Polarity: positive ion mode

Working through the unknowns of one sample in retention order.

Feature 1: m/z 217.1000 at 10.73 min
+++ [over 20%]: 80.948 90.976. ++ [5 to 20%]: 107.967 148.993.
Reads as inorganic or metal-containing ion.

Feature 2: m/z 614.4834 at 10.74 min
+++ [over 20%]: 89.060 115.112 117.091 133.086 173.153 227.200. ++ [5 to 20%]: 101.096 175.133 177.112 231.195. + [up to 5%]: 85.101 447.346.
Ion formula probably C31H68NO10+. A better scan would help confirm this.
Candidates for C31H64O10 [M+NH4]+, with the chance of each: CCCCCCCCCCCCCOCCOCCOCCOCCOCCOCCOCCOCCOCCO (0.11); CCCCCCCOCCOCCOCCOCCOCCOCCOCCOCCOCCOCCCCCC (0.03); none of these (0.86)
Fragment ions: 89.060: C4H9O2+; 101.096: C6H13O+; 115.112: C7H15O+; 117.091: C6H13O2+; 133.086: C6H13O3+; 173.153: C10H21O2+; 175.133: C9H19O3+; 177.112: C8H17O4+; 227.200: C14H27O2+; 231.195: C13H27O3+

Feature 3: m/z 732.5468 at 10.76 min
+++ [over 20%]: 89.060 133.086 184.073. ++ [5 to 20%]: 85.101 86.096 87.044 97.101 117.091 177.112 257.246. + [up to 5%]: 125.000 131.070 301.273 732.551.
Fragments with one fitting formula: 133.086 C6H13O3+, 117.091 C6H13O2+, 97.101 C7H13+, 89.060 C4H9O2+, 87.044 C4H7O2+, 86.096 C5H12N+, 85.101 C6H13+. Possible markers: 133.086 (polyethylene glycol unit), 89.060 (polyethylene glycol unit).
